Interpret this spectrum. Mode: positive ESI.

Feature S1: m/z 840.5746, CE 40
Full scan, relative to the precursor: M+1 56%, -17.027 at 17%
67.055 26 C5H7+
69.071 21 C5H9+
79.055 18 C6H7+
81.071 25 C6H9+
83.087 12 C6H11+
86.097 10 C5H12N+
91.055 14 C7H7+
93.071 17 C7H9+
95.086 18 C7H11+
97.102 10 C7H13+
105.071 9 C8H9+
107.086 7 C8H11+
109.102 5 C8H13+
119.086 5 C9H11+
121.102 8 C9H13+
125.001 6 C2H6O4P+
131.086 5 C10H11+
135.118 6 C10H15+
184.074 30 C5H15NO4P+
339.290 100
363.290 10
387.290 62
-> Best ion formula, uncertain: C46H83NO10P+. (p = 0.86). tR 273 s.

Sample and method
Source: Homo sapiens; Rickettsia parkeri
Mass spectrometer: Thermo Q Exactive HF hybrid Orbitrap
Study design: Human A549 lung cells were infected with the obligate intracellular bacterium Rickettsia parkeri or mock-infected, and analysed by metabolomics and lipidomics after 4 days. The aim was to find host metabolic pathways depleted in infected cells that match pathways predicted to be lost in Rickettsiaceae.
Material: A549 cells
Treatment: Rickettsia parkeri infection
Time: 4 days
Strain: A549
Study: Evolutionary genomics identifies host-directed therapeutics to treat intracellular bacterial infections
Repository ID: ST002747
